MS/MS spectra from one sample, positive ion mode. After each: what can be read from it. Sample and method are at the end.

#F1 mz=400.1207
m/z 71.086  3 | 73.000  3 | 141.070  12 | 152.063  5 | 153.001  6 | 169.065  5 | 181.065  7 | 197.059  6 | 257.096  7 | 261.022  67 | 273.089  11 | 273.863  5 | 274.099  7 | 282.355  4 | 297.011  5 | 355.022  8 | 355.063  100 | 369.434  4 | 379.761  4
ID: Best ion formula, uncertain: C21H22NO5S+. Estimated probability 0.77. RT 262 s.
Fragment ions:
- 355.063: C19H15O5S+ loss of C2H7N
- 261.022: C13H9O4S+ loss of C8H13NO
- 257.096: C19H13O+ loss of C2H9NO4S
- 197.059: C13H9O2+
- 181.065: C13H9O+
- 169.065: C12H9O+
- 153.001: C7H5O2S+
- 141.070: C11H9+

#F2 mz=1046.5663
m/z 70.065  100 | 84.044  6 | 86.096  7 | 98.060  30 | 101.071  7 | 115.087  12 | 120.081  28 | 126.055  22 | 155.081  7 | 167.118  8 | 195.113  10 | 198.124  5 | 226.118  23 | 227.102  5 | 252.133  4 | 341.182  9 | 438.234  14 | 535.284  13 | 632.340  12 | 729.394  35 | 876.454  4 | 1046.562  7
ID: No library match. No confident formula. By mass alone: 167.118 C9H15N2O+, 126.055 C6H8NO2+, 120.081 C8H10N+, 115.087 C5H11N2O+, 101.071 C4H9N2O+, 98.060 C5H8NO+, 86.096 C5H12N+, 84.044 C4H6NO+, 70.065 C4H8N+. Possible markers: 120.081 (phenylalanine immonium), 70.065 (proline immonium). RT 261 s.

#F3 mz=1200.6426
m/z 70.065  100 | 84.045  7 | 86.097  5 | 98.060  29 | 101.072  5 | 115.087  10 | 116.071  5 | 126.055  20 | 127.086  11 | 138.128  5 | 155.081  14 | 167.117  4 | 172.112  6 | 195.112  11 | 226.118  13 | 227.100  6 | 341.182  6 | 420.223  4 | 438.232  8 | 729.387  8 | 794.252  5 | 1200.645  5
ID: Best ion formula, uncertain: C59H86N13O14+. Estimated probability 0.53. RT 263 s.
Fragment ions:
- 1200.645: C59H86N13O14+ (precursor)
- 794.252: C33H36N11O13+
- 226.118: C10H16N3O3+
- 195.112: C10H15N2O2+
- 172.112: C12H14N+
- 155.081: C7H11N2O2+
- 138.128: C9H16N+
- 127.086: C6H11N2O+
- 126.055: C6H8NO2+
- 116.071: C5H10NO2+
- 115.087: C5H11N2O+
- 101.072: C4H9N2O+
- 98.060: C5H8NO+
- 86.097: C5H12N+
- 84.045: C4H6NO+
- 70.065: C4H8N+

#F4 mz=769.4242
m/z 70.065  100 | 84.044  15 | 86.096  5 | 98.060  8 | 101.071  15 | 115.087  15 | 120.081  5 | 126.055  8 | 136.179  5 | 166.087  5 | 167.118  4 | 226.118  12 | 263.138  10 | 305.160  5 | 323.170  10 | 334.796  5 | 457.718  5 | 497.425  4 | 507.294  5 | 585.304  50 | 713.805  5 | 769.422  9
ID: Ion C38H57N8O9+, likely [M+H]+ of C38H56N8O9; structure open. Estimated probability 0.82. RT 258 s.
Fragment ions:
- 769.422: C38H57N8O9+ (precursor)
- 263.138: C14H19N2O3+
- 226.118: C10H16N3O3+
- 167.118: C9H15N2O+
- 166.087: C9H12NO2+
- 126.055: C6H8NO2+
- 120.081: C8H10N+
- 115.087: C5H11N2O+
- 101.071: C4H9N2O+
- 98.060: C5H8NO+
- 86.096: C5H12N+
- 84.044: C4H6NO+
- 70.065: C4H8N+

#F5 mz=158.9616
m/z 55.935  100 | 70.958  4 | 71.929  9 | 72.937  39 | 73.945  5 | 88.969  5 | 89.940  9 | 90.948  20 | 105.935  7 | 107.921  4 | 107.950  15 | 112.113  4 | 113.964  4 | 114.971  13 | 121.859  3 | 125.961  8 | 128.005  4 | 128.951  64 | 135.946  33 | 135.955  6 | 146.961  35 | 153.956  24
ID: Likely inorganic or metal-containing ion. Estimated probability 0.80. RT 269 s.

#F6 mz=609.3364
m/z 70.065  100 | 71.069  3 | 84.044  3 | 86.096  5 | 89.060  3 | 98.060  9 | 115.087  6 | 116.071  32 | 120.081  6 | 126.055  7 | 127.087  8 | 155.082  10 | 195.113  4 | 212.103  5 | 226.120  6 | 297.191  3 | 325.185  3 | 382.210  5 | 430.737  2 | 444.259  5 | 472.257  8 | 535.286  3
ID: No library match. No confident formula. By mass alone: 155.082 C7H11N2O2+, 127.087 C6H11N2O+, 126.055 C6H8NO2+, 120.081 C8H10N+, 116.071 C5H10NO2+, 115.087 C5H11N2O+, 98.060 C5H8NO+, 86.096 C5H12N+, 70.065 C4H8N+. Possible markers: 70.065 (proline immonium). RT 262 s.

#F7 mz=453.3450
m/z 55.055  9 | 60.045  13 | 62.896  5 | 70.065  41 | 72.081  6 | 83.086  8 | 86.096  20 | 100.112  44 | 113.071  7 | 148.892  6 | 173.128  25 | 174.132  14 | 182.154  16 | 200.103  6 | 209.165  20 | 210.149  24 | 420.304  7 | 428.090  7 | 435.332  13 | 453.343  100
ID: The ion is C24H45N4O4+. Class: Lactams. A better scan would help confirm this. Estimated probability 0.91. RT 253 s.
Fragment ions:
- 453.343: C24H45N4O4+ (precursor)
- 435.332: C24H43N4O3+ loss of H2O
- 210.149: C12H20NO2+
- 209.165: C12H21N2O+
- 200.103: C8H14N3O3+
- 182.154: C11H20NO+
- 173.128: C8H17N2O2+
- 113.071: C5H9N2O+
- 100.112: C6H14N+
- 86.096: C5H12N+
- 83.086: C6H11+
- 72.081: C4H10N+
- 70.065: C4H8N+
- 60.045: C2H6NO+
- 55.055: C4H7+

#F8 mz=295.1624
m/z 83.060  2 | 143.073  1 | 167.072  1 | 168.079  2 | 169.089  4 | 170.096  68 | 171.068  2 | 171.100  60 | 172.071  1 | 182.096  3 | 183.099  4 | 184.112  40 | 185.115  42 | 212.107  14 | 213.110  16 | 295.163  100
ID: Best ion formula, uncertain: C18H20N3O+. The selected precursor is its M+1 isotope peak. Estimated probability 0.54. RT 260 s.

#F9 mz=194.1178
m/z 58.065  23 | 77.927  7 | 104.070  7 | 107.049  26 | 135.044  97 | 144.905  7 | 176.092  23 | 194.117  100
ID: Tentatively (4-carboxyphenyl)methyl-trimethylazanium, C[N+](C)(C)Cc1ccc(C(=O)O)cc1 (C11H16NO2, [M]+). Estimated probability 0.55. RT 254 s.
Fragment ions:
- 194.117: C11H16NO2+ (precursor)
- 135.044: C8H7O2+ loss of C3H9N
- 107.049: C7H7O+ loss of C4H9NO
- 104.070: C4H10NO2+ loss of C7H6
- 58.065: C3H8N+ loss of C8H8O2
Ranked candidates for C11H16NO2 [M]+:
- 0.55 (4-carboxyphenyl)methyl-trimethylazanium, C[N+](C)(C)Cc1ccc(C(=O)O)cc1
- 0.06 (3-carboxyphenyl)methyl-trimethylazanium, C[N+](C)(C)Cc1cccc(C(=O)O)c1
- 0.39 something else

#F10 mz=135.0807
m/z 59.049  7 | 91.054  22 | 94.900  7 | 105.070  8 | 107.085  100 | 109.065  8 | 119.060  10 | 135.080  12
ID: Ion C9H11O+, likely [M+H]+ of C9H10O; structure open. Class: Benzene and substituted derivatives. Estimated probability 0.86. RT 271 s.
Fragment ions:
- 135.080: C9H11O+ (precursor)
- 109.065: C7H9O+ loss of C2H2
- 107.085: C8H11+ loss of CO
- 105.070: C8H9+ loss of CH2O
- 91.054: C7H7+ loss of C2H4O
- 59.049: C3H7O+ loss of C6H4
Ranked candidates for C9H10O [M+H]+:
- 0.15 3,4-Dimethylbenzaldehyde, Cc1ccc(C=O)cc1C
- 0.07 2,4-Dimethylbenzaldehyde, Cc1ccc(C=O)c(C)c1
- 0.04 3,5-Dimethylbenzaldehyde, Cc1cc(C)cc(C=O)c1
- 0.74 something else

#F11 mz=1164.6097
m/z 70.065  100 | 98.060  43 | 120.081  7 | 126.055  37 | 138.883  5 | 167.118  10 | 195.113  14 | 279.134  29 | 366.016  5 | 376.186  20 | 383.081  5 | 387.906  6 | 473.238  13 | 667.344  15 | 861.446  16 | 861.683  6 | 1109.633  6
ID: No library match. No confident formula. By mass alone: 167.118 C9H15N2O+, 126.055 C6H8NO2+, 120.081 C8H10N+, 98.060 C5H8NO+, 70.065 C4H8N+. Possible markers: 70.065 (proline immonium). RT 261 s.

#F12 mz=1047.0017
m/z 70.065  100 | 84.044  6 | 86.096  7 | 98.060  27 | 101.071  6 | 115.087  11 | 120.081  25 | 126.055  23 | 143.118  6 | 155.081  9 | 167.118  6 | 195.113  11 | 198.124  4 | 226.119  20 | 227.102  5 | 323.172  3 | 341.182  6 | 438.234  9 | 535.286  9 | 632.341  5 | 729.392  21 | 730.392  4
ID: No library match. No confident formula. By mass alone: 167.118 C9H15N2O+, 155.081 C7H11N2O2+, 143.118 C7H15N2O+, 126.055 C6H8NO2+, 120.081 C8H10N+, 115.087 C5H11N2O+, 101.071 C4H9N2O+, 98.060 C5H8NO+, 86.096 C5H12N+, 84.044 C4H6NO+, 70.065 C4H8N+. Possible markers: 120.081 (phenylalanine immonium), 70.065 (proline immonium). RT 263 s.

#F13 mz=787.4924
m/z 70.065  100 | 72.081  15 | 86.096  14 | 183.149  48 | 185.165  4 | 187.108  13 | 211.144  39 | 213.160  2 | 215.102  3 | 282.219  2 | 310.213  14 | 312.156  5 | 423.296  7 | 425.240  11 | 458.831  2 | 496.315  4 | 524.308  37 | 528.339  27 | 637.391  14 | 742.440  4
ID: Best ion formula, uncertain: C36H67N8O11+. Estimated probability 0.74. RT 267 s.
Fragment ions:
- 637.391: C31H53N6O8+ loss of C5H14N2O3
- 310.213: C16H28N3O3+
- 211.144: C11H19N2O2+
- 187.108: C8H15N2O3+
- 183.149: C10H19N2O+
- 86.096: C5H12N+
- 72.081: C4H10N+
- 70.065: C4H8N+

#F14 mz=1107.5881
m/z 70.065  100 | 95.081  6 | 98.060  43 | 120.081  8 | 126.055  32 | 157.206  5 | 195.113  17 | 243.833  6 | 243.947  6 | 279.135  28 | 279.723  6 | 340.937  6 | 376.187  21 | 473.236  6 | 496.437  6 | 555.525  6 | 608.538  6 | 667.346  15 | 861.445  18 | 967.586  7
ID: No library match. No confident formula. By mass alone: 126.055 C6H8NO2+, 120.081 C8H10N+, 98.060 C5H8NO+, 70.065 C4H8N+. Possible markers: 70.065 (proline immonium). RT 253 s.

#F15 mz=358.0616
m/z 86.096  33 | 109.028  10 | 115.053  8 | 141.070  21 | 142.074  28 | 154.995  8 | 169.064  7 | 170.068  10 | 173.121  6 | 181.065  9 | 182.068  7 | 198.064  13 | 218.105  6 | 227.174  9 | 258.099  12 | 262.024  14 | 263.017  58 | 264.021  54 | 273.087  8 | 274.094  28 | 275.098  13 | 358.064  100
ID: Likely metal adduct ion. Estimated probability 0.66. RT 263 s.

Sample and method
Species: Homo sapiens
Mass spectrometer: Q Exactive
Treatment: after Trikafta
Clinical group: cystic fibrosis
Project: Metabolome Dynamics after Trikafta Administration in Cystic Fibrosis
